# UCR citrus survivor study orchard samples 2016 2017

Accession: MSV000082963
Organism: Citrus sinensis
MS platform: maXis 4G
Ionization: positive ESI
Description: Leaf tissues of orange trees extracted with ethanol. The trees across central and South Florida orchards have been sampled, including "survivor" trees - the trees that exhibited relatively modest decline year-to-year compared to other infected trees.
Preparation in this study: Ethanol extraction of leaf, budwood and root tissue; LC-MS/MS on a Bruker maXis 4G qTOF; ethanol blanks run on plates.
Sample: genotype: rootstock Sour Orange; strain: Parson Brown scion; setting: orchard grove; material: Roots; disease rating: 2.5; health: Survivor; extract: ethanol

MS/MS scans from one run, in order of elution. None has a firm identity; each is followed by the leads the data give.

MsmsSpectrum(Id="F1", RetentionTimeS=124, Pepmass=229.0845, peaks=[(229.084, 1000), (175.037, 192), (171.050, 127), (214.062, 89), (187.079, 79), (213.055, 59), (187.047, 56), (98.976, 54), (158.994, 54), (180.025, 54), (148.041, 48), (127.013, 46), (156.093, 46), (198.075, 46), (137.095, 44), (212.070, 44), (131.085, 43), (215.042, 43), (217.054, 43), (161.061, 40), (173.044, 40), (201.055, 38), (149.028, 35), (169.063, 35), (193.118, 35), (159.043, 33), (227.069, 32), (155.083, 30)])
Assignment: The ion is C14H13O3+. A better scan would help confirm this.

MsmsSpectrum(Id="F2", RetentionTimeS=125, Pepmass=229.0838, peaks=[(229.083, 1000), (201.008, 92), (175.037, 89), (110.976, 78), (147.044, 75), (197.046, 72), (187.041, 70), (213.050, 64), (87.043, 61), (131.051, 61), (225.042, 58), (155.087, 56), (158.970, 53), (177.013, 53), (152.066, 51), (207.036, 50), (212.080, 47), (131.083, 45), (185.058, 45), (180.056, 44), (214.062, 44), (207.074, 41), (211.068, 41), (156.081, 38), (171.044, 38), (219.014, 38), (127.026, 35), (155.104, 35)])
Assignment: The ion is C14H13O3+. A better scan would help confirm this.

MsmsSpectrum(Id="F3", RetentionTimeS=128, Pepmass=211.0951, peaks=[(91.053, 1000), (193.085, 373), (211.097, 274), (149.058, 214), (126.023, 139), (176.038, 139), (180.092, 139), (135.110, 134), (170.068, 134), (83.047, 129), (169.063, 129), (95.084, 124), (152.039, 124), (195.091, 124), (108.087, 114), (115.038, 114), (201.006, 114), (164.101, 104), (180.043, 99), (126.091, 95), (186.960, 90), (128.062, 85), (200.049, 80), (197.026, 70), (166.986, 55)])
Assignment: Ranked ion formulas (unconfirmed): C11H15O4+ 0.71. Top candidate: [M+H]+ of C11H14O4. If C11H15O4+: assigned ions: 193.085 C11H13O3+, 149.058 C9H9O2+, 115.038 C5H7O3+, 95.084 C7H11+, 91.053 C7H7+, 83.047 C5H7O+.

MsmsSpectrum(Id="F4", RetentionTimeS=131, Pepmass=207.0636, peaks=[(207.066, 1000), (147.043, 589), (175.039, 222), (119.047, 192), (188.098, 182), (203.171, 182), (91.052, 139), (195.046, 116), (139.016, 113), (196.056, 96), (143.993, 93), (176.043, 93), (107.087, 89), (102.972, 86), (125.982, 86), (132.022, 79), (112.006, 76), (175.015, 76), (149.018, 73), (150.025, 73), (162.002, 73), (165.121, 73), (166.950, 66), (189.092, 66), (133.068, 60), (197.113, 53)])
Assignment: Ranked ion formulas (unconfirmed): C11H11O4+ 0.15. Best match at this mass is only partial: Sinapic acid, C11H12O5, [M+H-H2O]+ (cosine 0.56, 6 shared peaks).

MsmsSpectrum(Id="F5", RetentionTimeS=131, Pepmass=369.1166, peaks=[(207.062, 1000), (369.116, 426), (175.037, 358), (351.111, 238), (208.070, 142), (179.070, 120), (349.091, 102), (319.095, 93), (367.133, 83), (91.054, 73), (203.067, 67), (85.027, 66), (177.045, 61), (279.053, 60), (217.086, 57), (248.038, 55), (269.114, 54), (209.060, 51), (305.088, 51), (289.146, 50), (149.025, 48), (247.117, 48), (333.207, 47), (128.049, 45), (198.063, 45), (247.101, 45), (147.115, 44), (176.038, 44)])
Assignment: Likely formula C17H20O9 ([M+H]+, ion C17H21O9+). A better scan would help confirm this.
Peak assignments: 369.116: C17H21O9+ (precursor); 207.062: C11H11O4+ (C6H10O5 lost); 203.067: C12H11O3+ (C5H10O6 lost); 179.070: C10H11O3+ (C7H10O6 lost); 175.037: C10H7O3+ (C7H14O6 lost); 147.115: C11H15+; 91.054: C7H7+; 85.027: C4H5O2+

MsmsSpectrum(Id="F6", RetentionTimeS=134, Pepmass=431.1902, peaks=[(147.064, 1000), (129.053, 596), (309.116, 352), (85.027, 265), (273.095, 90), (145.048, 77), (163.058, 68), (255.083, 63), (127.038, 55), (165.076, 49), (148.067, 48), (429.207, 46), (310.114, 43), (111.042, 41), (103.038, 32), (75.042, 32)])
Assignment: Likely 2-Phenylethyl D-rutinoside, CC1OC(OCC2OC(OCCc3ccccc3)C(O)C(O)C2O)C(O)C(O)C1O or a close isomer (C20H30O10, [M+H]+). Likely class: Organooxygen compounds.
Peak assignments: 309.116: C12H21O9+ (C8H10O lost); 273.095: C12H17O7+ (C8H14O3 lost); 255.083: C12H15O6+ (C8H16O4 lost); 163.058: C6H11O5+; 147.064: C6H11O4+; 145.048: C6H9O4+; 129.053: C6H9O3+; 127.038: C6H7O3+; 111.042: C6H7O2+; 85.027: C4H5O2+
Possible structures for C20H30O10 [M+H]+ (probability): 2-Phenylethyl D-rutinoside, CC1OC(OCC2OC(OCCc3ccccc3)C(O)C(O)C2O)C(O)C(O)C1O, p=19%; none of these, p=81%

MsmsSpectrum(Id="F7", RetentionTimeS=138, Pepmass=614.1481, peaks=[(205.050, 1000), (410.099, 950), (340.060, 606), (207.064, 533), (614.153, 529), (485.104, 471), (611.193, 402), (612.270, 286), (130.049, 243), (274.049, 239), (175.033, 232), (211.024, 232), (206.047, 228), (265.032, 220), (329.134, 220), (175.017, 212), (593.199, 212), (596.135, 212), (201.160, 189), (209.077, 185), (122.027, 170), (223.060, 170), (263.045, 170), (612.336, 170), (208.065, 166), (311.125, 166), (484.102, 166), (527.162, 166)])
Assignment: Precursor loses H2O to 596.135, C5H7NO3 to 485.104. Small ions: 130.049 C5H8NO3+. Ranked ion formulas (unconfirmed): C33H28NO9S+ 0.09.

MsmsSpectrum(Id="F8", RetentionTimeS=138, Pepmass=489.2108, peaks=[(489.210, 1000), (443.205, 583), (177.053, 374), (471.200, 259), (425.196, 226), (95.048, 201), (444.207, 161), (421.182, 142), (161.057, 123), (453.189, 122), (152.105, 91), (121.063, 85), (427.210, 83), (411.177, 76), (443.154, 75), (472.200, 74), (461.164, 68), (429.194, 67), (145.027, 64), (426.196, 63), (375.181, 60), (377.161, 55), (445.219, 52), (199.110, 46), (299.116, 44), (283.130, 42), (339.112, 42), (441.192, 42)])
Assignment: Best ion formula, uncertain: C26H33O9+.
Peak assignments: 489.210: C26H33O9+ (precursor); 471.200: C26H31O8+ (H2O lost); 453.189: C26H29O7+ (2 H2O lost); 445.219: C25H33O7+ (CO2 lost); 443.205: C25H31O7+ (CH2O2 lost); 427.210: C25H31O6+ (CH2O3 lost); 421.182: C22H29O8+ (C4H4O lost); 411.177: C24H27O6+ (C2H6O3 lost); 283.130: C18H19O3+; 199.110: C14H15O+; 177.053: C10H9O3+; 145.027: C9H5O2+; 121.063: C8H9O+; 95.048: C6H7O+

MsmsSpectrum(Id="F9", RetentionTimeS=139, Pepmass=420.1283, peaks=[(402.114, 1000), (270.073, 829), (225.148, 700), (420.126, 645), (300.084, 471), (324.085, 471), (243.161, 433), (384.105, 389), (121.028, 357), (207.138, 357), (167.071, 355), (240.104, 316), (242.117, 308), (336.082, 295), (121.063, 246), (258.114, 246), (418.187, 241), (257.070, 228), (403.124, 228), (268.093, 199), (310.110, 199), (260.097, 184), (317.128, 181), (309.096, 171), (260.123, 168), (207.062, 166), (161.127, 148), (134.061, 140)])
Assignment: Best ion formula, uncertain: C20H22NO9+.
Peak assignments: 420.126: C20H22NO9+ (precursor); 402.114: C20H20NO8+ (H2O lost); 384.105: C20H18NO7+ (2 H2O lost); 336.082: C19H14NO5+ (CH8O4 lost); 324.085: C18H14NO5+ (C2H8O4 lost); 300.084: C16H14NO5+ (C4H8O4 lost); 270.073: C15H12NO4+ (C5H10O5 lost); 268.093: C16H14NO3+ (C4H8O6 lost); 242.117: C15H16NO2+ (C5H6O7 lost); 207.062: C11H11O4+; 121.063: C8H9O+; 121.028: C7H5O2+

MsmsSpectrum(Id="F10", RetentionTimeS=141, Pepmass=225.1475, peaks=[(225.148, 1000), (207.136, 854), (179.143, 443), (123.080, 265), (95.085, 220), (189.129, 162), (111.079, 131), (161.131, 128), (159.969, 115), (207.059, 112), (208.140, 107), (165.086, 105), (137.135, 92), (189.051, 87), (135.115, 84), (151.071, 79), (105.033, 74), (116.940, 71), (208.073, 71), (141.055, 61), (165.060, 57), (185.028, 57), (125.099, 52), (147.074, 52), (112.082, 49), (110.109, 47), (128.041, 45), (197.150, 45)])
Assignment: Likely formula C13H20O3 ([M+H]+, ion C13H21O3+).
Peak assignments: 225.148: C13H21O3+ (precursor); 207.136: C13H19O2+ (H2O lost); 179.143: C12H19O+ (CH2O2 lost); 161.131: C12H17+ (CH2O2 + H2O lost); 135.115: C10H15+ (C3H6O3 lost); 123.080: C8H11O+ (C5H10O2 lost); 111.079: C7H11O+ (C6H10O2 lost); 105.033: C7H5O+ (C6H16O2 lost); 95.085: C7H11+ (C6H10O3 lost)

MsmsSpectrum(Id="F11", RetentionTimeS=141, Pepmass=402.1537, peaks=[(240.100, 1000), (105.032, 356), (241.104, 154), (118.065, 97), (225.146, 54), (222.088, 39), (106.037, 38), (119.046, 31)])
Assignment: Best ion formula, uncertain: C21H24NO7+. A better scan would help confirm this.
Peak assignments: 240.100: C15H14NO2+ (C6H10O5 lost); 118.065: C8H8N+; 105.032: C7H5O+

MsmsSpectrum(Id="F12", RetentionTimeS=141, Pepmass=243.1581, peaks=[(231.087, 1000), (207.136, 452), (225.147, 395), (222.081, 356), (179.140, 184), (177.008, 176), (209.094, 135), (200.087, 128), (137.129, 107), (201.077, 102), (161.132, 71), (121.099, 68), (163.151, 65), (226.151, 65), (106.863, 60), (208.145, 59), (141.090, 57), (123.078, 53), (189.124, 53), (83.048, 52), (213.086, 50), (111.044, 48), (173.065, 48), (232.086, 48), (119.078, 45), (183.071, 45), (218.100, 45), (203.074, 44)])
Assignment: Likely formula C13H22O4 ([M+H]+, ion C13H23O4+). Some main peaks are unassigned, so the spectrum may be mixed.

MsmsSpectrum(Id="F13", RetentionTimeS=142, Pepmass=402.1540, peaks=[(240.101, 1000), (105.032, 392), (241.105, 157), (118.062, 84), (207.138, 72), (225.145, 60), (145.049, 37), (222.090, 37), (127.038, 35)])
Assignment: Best ion formula, uncertain: C21H24NO7+. A better scan would help confirm this.
Peak assignments: 240.101: C15H14NO2+ (C6H10O5 lost); 105.032: C7H5O+

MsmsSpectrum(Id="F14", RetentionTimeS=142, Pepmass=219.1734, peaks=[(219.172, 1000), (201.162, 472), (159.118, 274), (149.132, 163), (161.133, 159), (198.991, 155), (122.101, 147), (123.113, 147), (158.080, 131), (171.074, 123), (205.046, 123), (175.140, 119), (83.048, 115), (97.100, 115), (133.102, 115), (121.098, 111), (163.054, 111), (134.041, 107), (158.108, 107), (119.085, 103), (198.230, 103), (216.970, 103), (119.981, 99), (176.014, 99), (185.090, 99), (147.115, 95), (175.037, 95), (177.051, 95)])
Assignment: The ion is C15H23O+.

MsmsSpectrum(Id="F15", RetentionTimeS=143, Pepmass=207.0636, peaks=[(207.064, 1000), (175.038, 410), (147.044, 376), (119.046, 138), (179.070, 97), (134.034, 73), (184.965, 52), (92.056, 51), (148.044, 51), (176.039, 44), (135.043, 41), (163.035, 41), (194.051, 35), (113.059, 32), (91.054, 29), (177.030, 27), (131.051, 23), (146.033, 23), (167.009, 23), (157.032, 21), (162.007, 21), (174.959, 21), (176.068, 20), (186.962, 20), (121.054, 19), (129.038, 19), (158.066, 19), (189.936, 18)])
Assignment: Likely formula C11H10O4 ([M+H]+, ion C11H11O4+). A better scan would help confirm this.
Peak assignments: 207.064: C11H11O4+ (precursor); 179.070: C10H11O3+ (CO lost); 175.038: C10H7O3+ (CH4O lost); 147.044: C9H7O2+ (C2H4O2 lost); 135.043: C8H7O2+ (C3H4O2 lost); 91.054: C7H7+ (C4H4O4 lost)

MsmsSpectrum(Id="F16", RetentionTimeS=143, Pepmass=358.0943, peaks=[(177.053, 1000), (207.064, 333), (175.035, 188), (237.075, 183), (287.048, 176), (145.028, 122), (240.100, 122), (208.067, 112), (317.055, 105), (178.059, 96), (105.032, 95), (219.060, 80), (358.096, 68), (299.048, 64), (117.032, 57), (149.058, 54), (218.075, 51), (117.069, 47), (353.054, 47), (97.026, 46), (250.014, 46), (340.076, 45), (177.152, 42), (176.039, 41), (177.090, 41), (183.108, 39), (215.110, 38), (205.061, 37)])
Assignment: Likely formula C15H19NO7S ([M+H]+, ion C15H20NO7S+). A better scan would help confirm this.
Peak assignments: 358.096: C15H20NO7S+ (precursor); 237.075: C12H13O5+ (C3H7NO2S lost); 207.064: C11H11O4+ (C4H9NO3S lost); 177.090: C11H13O2+ (C4H7NO5S lost); 177.053: C10H9O3+ (C5H11NO4S lost); 149.058: C9H9O2+; 145.028: C9H5O2+; 117.069: C9H9+; 117.032: C8H5O+; 105.032: C7H5O+

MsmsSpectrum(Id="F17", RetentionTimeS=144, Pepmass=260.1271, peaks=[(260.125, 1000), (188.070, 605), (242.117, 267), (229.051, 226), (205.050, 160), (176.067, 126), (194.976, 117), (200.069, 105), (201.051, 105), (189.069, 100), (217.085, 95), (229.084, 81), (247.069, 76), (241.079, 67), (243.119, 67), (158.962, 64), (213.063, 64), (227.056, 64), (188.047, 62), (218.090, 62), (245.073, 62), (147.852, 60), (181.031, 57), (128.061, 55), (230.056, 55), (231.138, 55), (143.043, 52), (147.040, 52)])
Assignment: Likely formula C15H17NO3 ([M+H]+, ion C15H18NO3+).
Peak assignments: 260.125: C15H18NO3+ (precursor); 242.117: C15H16NO2+ (H2O lost); 229.084: C14H13O3+ (CH5N lost); 217.085: C13H13O3+ (C2H5N lost); 201.051: C12H9O3+ (C3H9N lost); 200.069: C12H10NO2+ (C3H8O lost); 189.069: C15H9+ (H9NO3 lost); 188.070: C11H10NO2+ (C4H8O lost)
Possible structures for C15H17NO3 [M+H]+ (probability): Cn1c(=O)c2c(c3ccccc31)OC(C(C)(C)O)C2, p=6%; Platydesmine, COc1c2c(nc3ccccc13)OC(C(C)(C)O)C2, p=5%; Ribalinine, Cn1c2c(c(=O)c3ccccc31)CC(O)C(C)(C)O2, p=5%; none of these, p=84%

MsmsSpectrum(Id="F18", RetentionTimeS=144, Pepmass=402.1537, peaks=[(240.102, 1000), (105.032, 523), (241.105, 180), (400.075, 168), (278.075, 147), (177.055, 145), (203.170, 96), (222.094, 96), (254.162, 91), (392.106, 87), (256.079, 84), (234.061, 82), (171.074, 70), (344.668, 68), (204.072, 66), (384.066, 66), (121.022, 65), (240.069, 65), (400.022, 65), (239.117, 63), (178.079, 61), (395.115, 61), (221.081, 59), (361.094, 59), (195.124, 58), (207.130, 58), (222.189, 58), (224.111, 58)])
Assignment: Best ion formula, uncertain: C21H24NO7+. A better scan would help confirm this.
Peak assignments: 256.079: C11H14NO6+ (C10H10O lost); 240.102: C15H14NO2+ (C6H10O5 lost); 222.094: C8H16NO6+ (C13H8O lost); 177.055: C10H9O3+; 105.032: C7H5O+

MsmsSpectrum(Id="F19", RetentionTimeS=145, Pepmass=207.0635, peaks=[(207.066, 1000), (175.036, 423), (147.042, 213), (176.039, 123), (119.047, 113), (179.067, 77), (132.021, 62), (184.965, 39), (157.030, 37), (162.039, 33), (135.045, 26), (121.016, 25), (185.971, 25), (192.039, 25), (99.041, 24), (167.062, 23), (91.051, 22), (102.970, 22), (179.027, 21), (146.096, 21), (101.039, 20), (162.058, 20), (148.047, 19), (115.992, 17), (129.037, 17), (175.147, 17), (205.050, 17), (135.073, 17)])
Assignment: Precursor loses CO to 179.067, CH4O to 175.036, C2H4O2 to 147.042. Ranked ion formulas (unconfirmed): C11H11O4+ 0.42. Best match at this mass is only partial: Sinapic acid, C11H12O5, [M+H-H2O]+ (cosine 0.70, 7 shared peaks).
